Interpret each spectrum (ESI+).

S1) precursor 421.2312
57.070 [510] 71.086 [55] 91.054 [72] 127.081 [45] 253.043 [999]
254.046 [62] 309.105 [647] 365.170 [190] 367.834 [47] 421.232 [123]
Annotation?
Candidate ion formulas, none certain: C26H33N2OS+ (74% of fragment height); C20H34N2NaO6+ (74% of fragment height). Top candidate: [M+H]+ of C26H32N2OS. Under C26H33N2OS+: peaks explained: 365.170 C22H25N2OS+, 309.105 C18H17N2OS+, 253.043 C14H9N2OS+, 91.054 C7H7+, 71.086 C5H11+, 57.070 C4H9+. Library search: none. It comes off at 562 s.

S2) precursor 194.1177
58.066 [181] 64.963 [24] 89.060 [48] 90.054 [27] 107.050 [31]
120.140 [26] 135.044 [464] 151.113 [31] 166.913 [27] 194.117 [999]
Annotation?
C11H16NO2+; most likely C11H16NO2 as [M]+. No structure assigned. Estimated probability 0.86. It comes off at 518 s.
Annotated peaks: 194.117 = C11H16NO2+ (precursor); 151.113 = C10H15O+ (loss of HNCO); 135.044 = C8H7O2+ (loss of C3H9N); 107.050 = C7H7O+ (loss of C4H9NO); 90.054 = C3H8NO2+ (loss of C8H8); 58.066 = C3H8N+ (loss of C8H8O2)
Chance of each structure for C11H16NO2 [M]+: (4-carboxyphenyl)methyl-trimethylazanium, C[N+](C)(C)Cc1ccc(C(=O)O)cc1, p=0.54; (3-carboxyphenyl)methyl-trimethylazanium, C[N+](C)(C)Cc1cccc(C(=O)O)c1, p=0.06; other, p=0.40

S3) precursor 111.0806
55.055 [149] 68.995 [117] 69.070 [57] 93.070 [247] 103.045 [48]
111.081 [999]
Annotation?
Ion formula C7H11O+; adduct and structure open. Estimated probability 1.00. It comes off at 585 s.
Annotated peaks: 111.081 = C7H11O+ (precursor); 93.070 = C7H9+ (loss of H2O); 69.070 = C5H9+ (loss of C2H2O); 55.055 = C4H7+ (loss of C3H4O)
Chance of each structure: 5-propyloxolan-2-one, CCCC1CCC(=O)O1 as [M+H-H2O]+, p=0.30; 4-methylcyclohexa-1,4-dien-1-ol, CC1=CCC(O)=CC1 as [M+H]+, p=0.06; 6-ethyl-2H-pyran, CCC1=CC=CCO1 as [M+H]+, p=0.06; other, p=0.58

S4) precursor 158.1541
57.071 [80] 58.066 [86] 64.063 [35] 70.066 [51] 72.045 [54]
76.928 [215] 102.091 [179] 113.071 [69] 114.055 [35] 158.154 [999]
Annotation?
C9H20NO+; most likely C9H19NO as [M+H]+. No structure assigned. Estimated probability 0.87. It comes off at 520 s.
Annotated peaks: 158.154 = C9H20NO+ (precursor); 102.091 = C5H12NO+ (loss of C4H8); 72.045 = C3H6NO+ (loss of C6H14); 70.066 = C4H8N+ (loss of C5H12O); 58.066 = C3H8N+ (loss of C6H12O); 57.071 = C4H9+ (loss of C5H11NO)

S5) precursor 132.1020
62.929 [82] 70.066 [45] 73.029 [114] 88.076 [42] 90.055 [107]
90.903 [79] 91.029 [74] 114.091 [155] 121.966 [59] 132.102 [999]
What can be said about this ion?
C6H14NO2+; most likely C6H13NO2 as [M+H]+. No structure assigned. Estimated probability 0.80. It comes off at 531 s.
Annotated peaks: 132.102 = C6H14NO2+ (precursor); 114.091 = C6H12NO+ (loss of H2O); 90.055 = C3H8NO2+ (loss of C3H6); 88.076 = C4H10NO+ (loss of C2H4O); 73.029 = C3H5O2+ (loss of C3H9N); 70.066 = C4H8N+ (loss of C2H6O2)

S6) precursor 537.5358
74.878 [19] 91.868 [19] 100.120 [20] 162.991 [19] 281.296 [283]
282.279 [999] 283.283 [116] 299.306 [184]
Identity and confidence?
Tentatively N-[2-(hexadecanoylamino)ethyl]hexadecanamide, CCCCCCCCCCCCCCCC(=O)NCCNC(=O)CCCCCCCCCCCCCCC or a related isomer (C34H68N2O2, [M+H]+). Likely class: Fatty Acyls. Estimated probability 0.68. It comes off at 574 s.
Annotated peaks: 299.306 = C18H39N2O+; 282.279 = C18H36NO+; 281.296 = C18H37N2+
Chance of each structure for C34H68N2O2 [M+H]+: N-[2-(hexadecanoylamino)ethyl]hexadecanamide, CCCCCCCCCCCCCCCC(=O)NCCNC(=O)CCCCCCCCCCCCCCC, p=0.68; other, p=0.32

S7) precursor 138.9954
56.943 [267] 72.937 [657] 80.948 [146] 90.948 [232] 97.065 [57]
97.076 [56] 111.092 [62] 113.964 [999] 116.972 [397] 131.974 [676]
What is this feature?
Reads as inorganic or metal-containing ion. Estimated probability 0.80. It comes off at 549 s.

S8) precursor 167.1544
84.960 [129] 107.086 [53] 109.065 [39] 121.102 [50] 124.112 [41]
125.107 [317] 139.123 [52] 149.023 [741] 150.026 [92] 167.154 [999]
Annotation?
Best ion formula, uncertain: C10H19N2+. The call may need more than this one scan. It comes off at 543 s.

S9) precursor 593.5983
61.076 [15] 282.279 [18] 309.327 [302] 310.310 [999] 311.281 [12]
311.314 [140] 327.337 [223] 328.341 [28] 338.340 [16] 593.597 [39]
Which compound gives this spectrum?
Likely CCCCCCCCCCCCCCCCCC(=O)NCCNC(=O)CCCCCCCCCCCCCCCCC or a close isomer (C38H76N2O2, [M+H]+). Likely class: Fatty Acyls. Estimated probability 0.75. It comes off at 593 s.
Annotated peaks: 593.597 = C38H77N2O2+ (precursor); 327.337 = C20H43N2O+; 310.310 = C20H40NO+; 309.327 = C20H41N2+
Chance of each structure for C38H76N2O2 [M+H]+: CCCCCCCCCCCCCCCCCC(=O)NCCNC(=O)CCCCCCCCCCCCCCCCC, p=0.75; other, p=0.25

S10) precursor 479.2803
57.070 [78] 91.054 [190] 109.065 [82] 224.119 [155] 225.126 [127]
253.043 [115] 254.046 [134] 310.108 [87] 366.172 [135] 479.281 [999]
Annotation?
Best ion formula, uncertain: C31H35N4O+. Estimated probability 0.72. It comes off at 562 s.
Annotated peaks: 479.281 = C31H35N4O+ (precursor); 366.172 = C25H22N2O+•; 225.126 = C14H15N3+•; 224.119 = C14H14N3+; 109.065 = C7H9O+; 91.054 = C7H7+; 57.070 = C4H9+
Chance of each structure for C31H34N4O [M+H]+: CCCCCCCc1cc2ccccc2c(N=Nc2ccc(N=Nc3cccc(C)c3)c(C)c2)c1O, p=0.14; Cc1ccccc1N=Nc1ccc(N=Nc2c(O)cc(CCCCC(C)C)c3ccccc23)c(C)c1, p=0.14; other, p=0.72

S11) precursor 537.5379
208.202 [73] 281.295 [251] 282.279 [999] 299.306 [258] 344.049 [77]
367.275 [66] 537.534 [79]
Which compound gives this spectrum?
Tentatively N-[2-(hexadecanoylamino)ethyl]hexadecanamide, CCCCCCCCCCCCCCCC(=O)NCCNC(=O)CCCCCCCCCCCCCCC or a related isomer (C34H68N2O2, [M+H]+). Likely class: Fatty Acyls. Estimated probability 0.51. It comes off at 513 s.
Annotated peaks: 537.534 = C34H69N2O2+ (precursor); 299.306 = C18H39N2O+; 282.279 = C18H36NO+; 281.295 = C18H37N2+
Chance of each structure for C34H68N2O2 [M+H]+: N-[2-(hexadecanoylamino)ethyl]hexadecanamide, CCCCCCCCCCCCCCCC(=O)NCCNC(=O)CCCCCCCCCCCCCCC, p=0.42; 2-hexyl-N-[2-(2-hexyldecanoylamino)ethyl]decanamide, CCCCCCCCC(CCCCCC)C(=O)NCCNC(=O)C(CCCCCC)CCCCCCCC, p=0.04; other, p=0.54

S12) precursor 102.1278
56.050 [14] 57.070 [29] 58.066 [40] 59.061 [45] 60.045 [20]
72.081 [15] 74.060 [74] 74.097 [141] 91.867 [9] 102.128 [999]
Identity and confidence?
Likely Triethylamine, CCN(CC)CC (C6H15N, [M+H]+). Likely class: Organonitrogen compounds. Estimated probability 0.72. It comes off at 514 s.
Annotated peaks: 102.128 = C6H16N+ (precursor); 74.097 = C4H12N+ (loss of C2H4); 72.081 = C4H10N+ (loss of C2H6); 58.066 = C3H8N+ (loss of C3H8); 57.070 = C4H9+ (loss of C2H7N)
Chance of each structure for C6H15N [M+H]+: Triethylamine, CCN(CC)CC, p=0.72; other, p=0.28

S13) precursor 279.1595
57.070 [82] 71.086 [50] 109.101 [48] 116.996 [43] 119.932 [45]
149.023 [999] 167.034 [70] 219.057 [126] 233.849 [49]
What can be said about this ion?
Tentatively MEHP, CCCCC(CC)COC(=O)c1ccccc1C(=O)O or a related isomer (C16H22O4, [M+H]+). Likely class: Benzene and substituted derivatives. Estimated probability 0.65. It comes off at 586 s.
Annotated peaks: 167.034 = C8H7O4+ (loss of C8H16); 149.023 = C8H5O3+ (loss of C8H18O); 109.101 = C8H13+ (loss of C8H10O4); 71.086 = C5H11+; 57.070 = C4H9+
Chance of each structure for C16H22O4 [M+H]+: MEHP, CCCCC(CC)COC(=O)c1ccccc1C(=O)O, p=0.36; Octyl hydrogen phthalate, CCCCCCCCOC(=O)c1ccccc1C(=O)O, p=0.04; other, p=0.60

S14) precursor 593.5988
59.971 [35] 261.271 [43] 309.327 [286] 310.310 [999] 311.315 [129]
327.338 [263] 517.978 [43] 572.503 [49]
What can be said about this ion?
Likely CCCCCCCCCCCCCCCCCC(=O)NCCNC(=O)CCCCCCCCCCCCCCCCC or a close isomer (C38H76N2O2, [M+H]+). Likely class: Fatty Acyls. Estimated probability 0.75. It comes off at 563 s.
Annotated peaks: 327.338 = C20H43N2O+; 310.310 = C20H40NO+; 309.327 = C20H41N2+
Chance of each structure for C38H76N2O2 [M+H]+: CCCCCCCCCCCCCCCCCC(=O)NCCNC(=O)CCCCCCCCCCCCCCCCC, p=0.75; other, p=0.25

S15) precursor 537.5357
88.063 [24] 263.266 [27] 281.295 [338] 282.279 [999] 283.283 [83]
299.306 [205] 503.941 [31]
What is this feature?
Tentatively N-[2-(hexadecanoylamino)ethyl]hexadecanamide, CCCCCCCCCCCCCCCC(=O)NCCNC(=O)CCCCCCCCCCCCCCC or a related isomer (C34H68N2O2, [M+H]+). Likely class: Fatty Acyls. Estimated probability 0.68. It comes off at 544 s.
Annotated peaks: 299.306 = C18H39N2O+; 282.279 = C18H36NO+; 281.295 = C18H37N2+
Chance of each structure for C34H68N2O2 [M+H]+: N-[2-(hexadecanoylamino)ethyl]hexadecanamide, CCCCCCCCCCCCCCCC(=O)NCCNC(=O)CCCCCCCCCCCCCCC, p=0.68; other, p=0.32

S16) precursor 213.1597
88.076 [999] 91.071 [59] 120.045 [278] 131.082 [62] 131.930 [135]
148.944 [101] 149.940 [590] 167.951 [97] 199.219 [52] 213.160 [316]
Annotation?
Tentatively N-cyclohexylmorpholine-4-carboxamide, O=C(NC1CCCCC1)N1CCOCC1 or a related isomer (C11H20N2O2, [M+H]+). It comes off at 514 s.

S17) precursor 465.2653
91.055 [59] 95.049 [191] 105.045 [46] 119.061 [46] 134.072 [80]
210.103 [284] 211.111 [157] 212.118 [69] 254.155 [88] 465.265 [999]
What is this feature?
Candidate ion formulas, none certain: C30H33N4O+ (93% of fragment height). Top candidate: [M+H]+ of C30H32N4O. Under C30H33N4O+: main product ions: 254.155 C17H20NO+, 212.118 C13H14N3+, 210.103 C13H12N3+, 134.072 C7H8N3+, 119.061 C7H7N2+, 105.045 C6H5N2+, 95.049 C6H7O+, 91.055 C7H7+. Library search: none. It comes off at 598 s.

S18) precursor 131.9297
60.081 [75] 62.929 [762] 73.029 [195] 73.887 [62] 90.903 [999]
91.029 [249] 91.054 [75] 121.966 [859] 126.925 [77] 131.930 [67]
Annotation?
Reads as inorganic or metal-containing ion. Estimated probability 0.80. It comes off at 557 s.

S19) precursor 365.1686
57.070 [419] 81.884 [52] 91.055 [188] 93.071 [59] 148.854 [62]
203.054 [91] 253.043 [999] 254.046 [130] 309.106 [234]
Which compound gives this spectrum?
Losses from the precursor: C4H8 to 309.106. Candidate ion formulas, none certain: C22H25N2OS+ (73% of fragment height). Top candidate: [M+H]+ of C22H24N2OS. Under C22H25N2OS+: fragment formulas: 309.106 C18H17N2OS+, 253.043 C14H9N2OS+, 203.054 C12H11OS+, 91.055 C7H7+, 57.070 C4H9+. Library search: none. It comes off at 563 s.

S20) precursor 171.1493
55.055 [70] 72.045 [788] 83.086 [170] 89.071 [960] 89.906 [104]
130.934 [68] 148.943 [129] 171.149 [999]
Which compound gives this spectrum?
C9H19N2O+; most likely C9H18N2O as [M+H]+. No structure assigned. Estimated probability 0.89. It comes off at 515 s.
Annotated peaks: 171.149 = C9H19N2O+ (precursor); 89.071 = C3H9N2O+ (loss of C6H10); 83.086 = C6H11+ (loss of C3H8N2O); 72.045 = C3H6NO+ (loss of C6H13N); 55.055 = C4H7+ (loss of C5H12N2O)
Chance of each structure for C9H18N2O [M+H]+: 3-Cyclohexyl-1,1-dimethylurea, CN(C)C(=O)NC1CCCCC1, p=0.14; other, p=0.86

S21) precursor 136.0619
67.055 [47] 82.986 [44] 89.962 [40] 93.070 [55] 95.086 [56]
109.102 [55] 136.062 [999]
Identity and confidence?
Best ion formula, uncertain: C5H6N5+. It comes off at 526 s.

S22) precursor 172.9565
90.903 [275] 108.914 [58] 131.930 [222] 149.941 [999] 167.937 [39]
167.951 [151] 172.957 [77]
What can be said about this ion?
Reads as inorganic or metal-containing ion. Estimated probability 0.80. It comes off at 576 s.

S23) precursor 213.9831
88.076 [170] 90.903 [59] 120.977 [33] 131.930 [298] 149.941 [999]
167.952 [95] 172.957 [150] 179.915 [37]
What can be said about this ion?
Reads as inorganic or metal-containing ion. Estimated probability 0.80. It comes off at 548 s.

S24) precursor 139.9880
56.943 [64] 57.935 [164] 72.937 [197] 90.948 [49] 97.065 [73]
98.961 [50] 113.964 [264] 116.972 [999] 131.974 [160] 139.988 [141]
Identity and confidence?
Reads as inorganic or metal-containing ion. Estimated probability 0.80. It comes off at 579 s.

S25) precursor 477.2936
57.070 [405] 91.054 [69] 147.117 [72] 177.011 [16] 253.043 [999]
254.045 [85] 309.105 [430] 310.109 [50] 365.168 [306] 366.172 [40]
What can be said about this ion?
Candidate ion formulas, none certain: C24H42N2NaO6+ (81% of fragment height). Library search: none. It comes off at 562 s.

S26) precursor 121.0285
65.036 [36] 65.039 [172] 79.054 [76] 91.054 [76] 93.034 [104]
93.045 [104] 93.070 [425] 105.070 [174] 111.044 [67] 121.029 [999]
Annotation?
Ion formula C7H5O2+; adduct and structure open. It comes off at 536 s.

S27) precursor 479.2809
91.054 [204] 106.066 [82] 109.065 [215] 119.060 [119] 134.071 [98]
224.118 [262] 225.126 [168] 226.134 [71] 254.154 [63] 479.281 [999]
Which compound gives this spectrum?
C31H35N4O+; most likely C31H34N4O as [M+H]+. No structure assigned. Estimated probability 0.88. It comes off at 592 s.
Annotated peaks: 479.281 = C31H35N4O+ (precursor); 254.154 = C17H20NO+; 226.134 = C14H16N3+; 225.126 = C14H15N3+•; 224.118 = C14H14N3+; 134.071 = C7H8N3+; 119.060 = C7H7N2+; 109.065 = C7H9O+; 106.066 = C7H8N+; 91.054 = C7H7+

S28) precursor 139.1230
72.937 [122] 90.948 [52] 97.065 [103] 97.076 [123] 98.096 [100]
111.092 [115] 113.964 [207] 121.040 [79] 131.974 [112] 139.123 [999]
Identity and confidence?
Ion formula C8H15N2+; adduct and structure open. A better scan would help confirm this. It comes off at 530 s.

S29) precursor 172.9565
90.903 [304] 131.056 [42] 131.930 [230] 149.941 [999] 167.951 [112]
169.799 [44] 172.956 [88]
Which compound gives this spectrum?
Reads as inorganic or metal-containing ion. Estimated probability 0.80. It comes off at 545 s.

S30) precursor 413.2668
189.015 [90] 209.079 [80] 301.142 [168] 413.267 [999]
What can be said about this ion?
C24H38NaO4+; most likely C24H38O4 as [M+Na]+. No structure assigned. Likely class: Benzene and substituted derivatives. Estimated probability 0.84. It comes off at 567 s.
Annotated peaks: 413.267 = C24H38NaO4+ (precursor); 301.142 = C16H22NaO4+ (loss of C8H16); 209.079 = C9H14NaO4+; 189.015 = C8H6NaO4+
Chance of each structure for C24H38O4 [M+Na]+: Dioctyl Phthalate, CCCCCCCCOC(=O)c1ccccc1C(=O)OCCCCCCCC, p=0.30; Diisooctyl phthalate, CC(C)CCCCCOC(=O)c1ccccc1C(=O)OCCCCCC(C)C, p=0.11; CCCCCCC(C)OC(=O)c1ccccc1C(=O)OC(C)CCCCCC, p=0.05; bis(2-methylheptyl) benzene-1,2-dicarboxylate, CCCCCC(C)COC(=O)c1ccccc1C(=O)OCC(C)CCCCC, p=0.03; other, p=0.51

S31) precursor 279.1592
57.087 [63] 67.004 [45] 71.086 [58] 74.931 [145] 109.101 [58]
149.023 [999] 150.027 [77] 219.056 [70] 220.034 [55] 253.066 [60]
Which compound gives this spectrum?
Tentatively Dibutyl phthalate, CCCCOC(=O)c1ccccc1C(=O)OCCCC or a related isomer (C16H22O4, [M+H]+). Likely class: Benzene and substituted derivatives. Estimated probability 0.56. It comes off at 526 s.
Annotated peaks: 149.023 = C8H5O3+ (loss of C8H18O); 109.101 = C8H13+ (loss of C8H10O4); 71.086 = C5H11+
Chance of each structure for C16H22O4 [M+H]+: Dibutyl phthalate, CCCCOC(=O)c1ccccc1C(=O)OCCCC, p=0.35; Diisobutyl phthalate, CC(C)COC(=O)c1ccccc1C(=O)OCC(C)C, p=0.05; Octyl hydrogen phthalate, CCCCCCCCOC(=O)c1ccccc1C(=O)O, p=0.05; other, p=0.55

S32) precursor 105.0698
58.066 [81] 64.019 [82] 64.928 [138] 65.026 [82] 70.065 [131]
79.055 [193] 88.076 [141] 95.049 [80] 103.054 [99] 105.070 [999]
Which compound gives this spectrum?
Formula: undetermined. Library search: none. It comes off at 532 s.

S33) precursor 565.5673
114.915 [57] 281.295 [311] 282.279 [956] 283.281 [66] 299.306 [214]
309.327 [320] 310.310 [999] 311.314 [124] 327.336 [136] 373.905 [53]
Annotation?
Likely N-[2-(hexadecanoylamino)ethyl]octadecanamide, CCCCCCCCCCCCCCCCCC(=O)NCCNC(=O)CCCCCCCCCCCCCCC or a close isomer (C36H72N2O2, [M+H]+). Likely class: Fatty Acyls. Estimated probability 0.73. It comes off at 579 s.
Annotated peaks: 327.336 = C20H43N2O+; 310.310 = C20H40NO+; 309.327 = C20H41N2+; 299.306 = C18H39N2O+; 282.279 = C18H36NO+; 281.295 = C18H37N2+
Chance of each structure for C36H72N2O2 [M+H]+: N-[2-(hexadecanoylamino)ethyl]octadecanamide, CCCCCCCCCCCCCCCCCC(=O)NCCNC(=O)CCCCCCCCCCCCCCC, p=0.73; other, p=0.27

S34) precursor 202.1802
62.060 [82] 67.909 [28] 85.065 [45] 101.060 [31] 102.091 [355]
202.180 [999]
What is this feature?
[M+H]+ of C11H23NO2; best candidate, uncertain: 4-Hydroxy-1-(2-hydroxyethyl)-2,2,6,6-tetramethylpiperidine, CC1(C)CC(O)CC(C)(C)N1CCO. Estimated probability 0.64. It comes off at 534 s.
Annotated peaks: 202.180 = C11H24NO2+ (precursor); 102.091 = C5H12NO+ (loss of C6H12O); 101.060 = C5H9O2+ (loss of C6H15N); 85.065 = C5H9O+ (loss of C6H15NO); 62.060 = C2H8NO+ (loss of C9H16O)
Chance of each structure for C11H23NO2 [M+H]+: 4-Hydroxy-1-(2-hydroxyethyl)-2,2,6,6-tetramethylpiperidine, CC1(C)CC(O)CC(C)(C)N1CCO, p=0.64; other, p=0.36

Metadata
Organism listed for the study: Bacteria
Mass spectrometer: Q Exactive
Strain: JB232
Title: Cheese culture extracts 20190516
